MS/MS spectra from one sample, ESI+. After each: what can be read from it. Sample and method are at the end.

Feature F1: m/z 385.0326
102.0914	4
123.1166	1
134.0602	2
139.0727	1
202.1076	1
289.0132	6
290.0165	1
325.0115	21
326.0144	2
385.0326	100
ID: Ion formula probably C14H16Cl2N2NaO5+. This ion alone may not settle the call. Estimated probability 0.73. Eluted at 3.1 min.
Peaks:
- 102.0914: C5H12NO+
- 123.1166: C9H15+
- 134.0602: C8H8NO+
- 139.0727: C6H12NaO2+
- 202.1076: C9H16NO4+
- 289.0132: C11H11Cl2N2O3+ (C3H5NaO2 lost)
- 325.0115: C12H12Cl2N2NaO3+ (C2H4O2 lost)
- 385.0326: precursor

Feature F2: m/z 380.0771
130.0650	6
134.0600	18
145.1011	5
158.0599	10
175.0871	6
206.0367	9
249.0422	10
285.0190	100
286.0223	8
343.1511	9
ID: Likely metal adduct ion. Estimated probability 0.51. Eluted at 3.1 min.

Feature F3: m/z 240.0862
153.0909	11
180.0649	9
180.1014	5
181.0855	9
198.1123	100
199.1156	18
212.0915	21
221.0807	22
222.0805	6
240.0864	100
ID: Ion formula probably C11H14NO5+. A better scan would help confirm this. Much of the strong signal is not assigned to this ion. Eluted at 3.1 min.

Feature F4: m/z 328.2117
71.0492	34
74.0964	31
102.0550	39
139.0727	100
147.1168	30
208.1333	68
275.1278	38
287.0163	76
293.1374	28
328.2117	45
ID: Ion formula probably C17H30NO5+. A better scan would help confirm this. Estimated probability 0.82. Eluted at 3.1 min.
Peaks:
- 71.0492: C4H7O+
- 74.0964: C4H12N+
- 102.0550: C4H8NO2+
- 147.1168: C11H15+
- 208.1333: C12H18NO2+
- 328.2117: precursor

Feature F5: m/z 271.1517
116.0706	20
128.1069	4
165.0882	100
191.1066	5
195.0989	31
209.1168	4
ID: Ion formula probably C10H19N6O3+. This ion alone may not settle the call. Estimated probability 0.65. Eluted at 3.1 min.
Peaks:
- 116.0706: C5H10NO2+
- 128.1069: C7H14NO+
- 165.0882: C6H9N6+
- 195.0989: C7H11N6O+ (C3H8O2 lost)

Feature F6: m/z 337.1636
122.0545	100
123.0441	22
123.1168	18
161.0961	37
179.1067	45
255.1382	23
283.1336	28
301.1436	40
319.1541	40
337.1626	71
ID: C18H25O6+; most likely C18H24O6 as [M+H]+. No structure assigned. Estimated probability 0.92. Eluted at 3.0 min.
Peaks:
- 123.0441: C7H7O2+
- 123.1168: C9H15+
- 161.0961: C11H13O+
- 179.1067: C11H15O2+
- 255.1382: C17H19O2+ (CH6O4 lost)
- 283.1336: C18H19O3+ (3 H2O lost)
- 301.1436: C18H21O4+ (2 H2O lost)
- 319.1541: C18H23O5+ (H2O lost)
- 337.1626: precursor

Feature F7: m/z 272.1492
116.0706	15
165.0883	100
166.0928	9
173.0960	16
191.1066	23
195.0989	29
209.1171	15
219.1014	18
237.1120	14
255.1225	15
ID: Ion formula probably C13H22NO5+. This ion alone may not settle the call. Much of the strong signal is not assigned to this ion. Eluted at 3.0 min.

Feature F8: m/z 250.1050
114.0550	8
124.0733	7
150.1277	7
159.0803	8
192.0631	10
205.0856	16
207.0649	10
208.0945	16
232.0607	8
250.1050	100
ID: Ion formula probably C11H17NNaO4+. Estimated probability 0.59. Eluted at 3.1 min.
Peaks:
- 114.0550: C5H8NO2+
- 124.0733: C5H11NNaO+
- 159.0803: C11H11O+ (H6NNaO3 lost)
- 192.0631: C8H11NNaO3+ (C3H6O lost)
- 208.0945: C9H15NNaO3+ (C2H2O lost)
- 250.1050: precursor

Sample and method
Organism: Alternaria
Instrument: Q Exactive
Study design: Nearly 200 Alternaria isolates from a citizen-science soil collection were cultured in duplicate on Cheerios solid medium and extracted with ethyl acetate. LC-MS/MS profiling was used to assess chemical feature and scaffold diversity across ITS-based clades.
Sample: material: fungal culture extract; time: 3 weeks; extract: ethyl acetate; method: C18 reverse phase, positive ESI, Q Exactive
Title: Chemical and Genetic Fungal Diversity
